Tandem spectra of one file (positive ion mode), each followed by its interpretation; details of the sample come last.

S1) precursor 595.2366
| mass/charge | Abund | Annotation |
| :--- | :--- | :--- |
| 151.0392 | 100 | C8H7O3+ |
| 265.1432 | 25 | C15H21O4+ |
| 169.0498 | 12 | C8H9O4+ |
| 139.0391 | 9 | C7H7O3+ |
| 313.0908 | 7 | C14H17O8+ |
| 111.0440 | 5 | C6H7O2+ |
| 193.0858 | 5 | C11H13O3+ |
| 295.0810 | 5 | C14H15O7+ |
| 145.0859 | 4 | C7H13O3+ |
| 123.0441 | 4 | C7H7O2+ |
| 97.0285 | 4 | C5H5O2+ |
| 125.0598 | 4 |  |
| 247.1314 | 3 |  |
| 291.0872 | 3 |  |
| 69.0339 | 3 |  |
Result: Best ion formula, uncertain: C29H39O13+. Retention 3.0 min.

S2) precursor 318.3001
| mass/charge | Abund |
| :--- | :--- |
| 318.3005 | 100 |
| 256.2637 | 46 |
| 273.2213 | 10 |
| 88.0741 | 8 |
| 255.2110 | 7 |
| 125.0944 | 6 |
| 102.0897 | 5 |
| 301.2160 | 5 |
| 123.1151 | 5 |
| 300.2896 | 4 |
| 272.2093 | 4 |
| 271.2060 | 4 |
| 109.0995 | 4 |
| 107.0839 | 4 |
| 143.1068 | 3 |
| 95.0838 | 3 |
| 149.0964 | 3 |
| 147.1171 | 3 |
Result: Ion formula C18H40NO3+; adduct and structure open. This scan alone may not settle the call. Retention 4.5 min.

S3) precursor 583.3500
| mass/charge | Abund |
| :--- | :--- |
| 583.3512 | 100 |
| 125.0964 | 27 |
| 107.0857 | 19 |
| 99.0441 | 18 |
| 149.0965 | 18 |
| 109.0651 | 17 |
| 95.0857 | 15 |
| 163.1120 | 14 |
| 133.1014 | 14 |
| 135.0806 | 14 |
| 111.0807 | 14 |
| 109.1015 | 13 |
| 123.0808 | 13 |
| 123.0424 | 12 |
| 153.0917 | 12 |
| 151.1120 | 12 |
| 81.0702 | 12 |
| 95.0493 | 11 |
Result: Small ions: 163.1120 C11H15O+, 153.0917 C9H13O2+, 151.1120 C10H15O+, 149.0965 C10H13O+, 111.0807 C7H11O+, 109.1015 C8H13+, 109.0651 C7H9O+, 107.0857 C8H11+, 99.0441 C5H7O2+, 95.0857 C7H11+, 95.0493 C6H7O+, 81.0702 C6H9+. Candidate ion formulas, none certain: C31H51O10+ 0.16. Retention 4.3 min.

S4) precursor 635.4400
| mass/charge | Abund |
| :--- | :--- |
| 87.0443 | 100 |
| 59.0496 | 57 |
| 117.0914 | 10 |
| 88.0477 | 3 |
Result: Small ions: 117.0914 C6H13O2+, 87.0443 C4H7O2+, 59.0496 C3H7O+. Retention 7.2 min.

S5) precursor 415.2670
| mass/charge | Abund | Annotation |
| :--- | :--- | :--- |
| 415.2685 | 100 | C22H39O7+ precursor |
| 119.0856 | 53 | C9H11+ |
| 95.0856 | 15 | C7H11+ |
| 125.0962 | 14 |  |
| 97.1013 | 12 | C7H13+ |
| 81.0701 | 11 | C6H9+ |
| 93.0700 | 9 | C7H9+ |
| 107.0855 | 9 | C8H11+ |
| 109.1012 | 9 | C8H13+ |
| 69.0702 | 9 | C5H9+ |
| 97.0649 | 8 | C6H9O+ |
| 121.1013 | 8 |  |
| 99.0442 | 7 | C5H7O2+ |
| 83.0857 | 6 | C6H11+ |
| 133.1013 | 6 |  |
| 67.0547 | 6 | C5H7+ |
| 189.1131 | 6 | C9H17O4+ |
| 123.1168 | 6 | C9H15+ |
Result: Best ion formula, uncertain: C22H39O7+. Retention 5.1 min.

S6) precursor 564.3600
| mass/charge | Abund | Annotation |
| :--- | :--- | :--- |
| 89.0598 | 100 | C4H9O2+ |
| 133.0860 | 69 |  |
| 167.0704 | 61 | C9H11O3+ |
| 177.1125 | 18 | C8H17O4+ |
| 135.0441 | 17 | C8H7O2+ |
| 87.0442 | 11 | C4H7O2+ |
| 107.0492 | 10 | C7H7O+ |
| 149.0605 | 8 | C9H9O2+ |
| 323.1467 | 6 |  |
| 447.3470 | 5 |  |
| 131.0703 | 4 | C6H11O3+ |
Result: Tentatively dodecaethylene glycol, OCCOCCOCCOCCOCCOCCOCCOCCOCCOCCOCCOCCO (C24H50O13, [M+NH4]+). Likely class: Organooxygen compounds. Retention 2.4 min.
Possible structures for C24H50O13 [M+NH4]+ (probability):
- dodecaethylene glycol, OCCOCCOCCOCCOCCOCCOCCOCCOCCOCCOCCOCCO: 0.62
- other: 0.38

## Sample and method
Species: Homo sapiens
Acquired on: Q Exactive
Sample metadata: extract: ethanol-water (9:1); clinical group: healthy; method: C18 positive ESI, Q Exactive; material: arm skin
Project: Amerindians UrbanizationGradient
Tags: feces, urine, skin, urban
Repository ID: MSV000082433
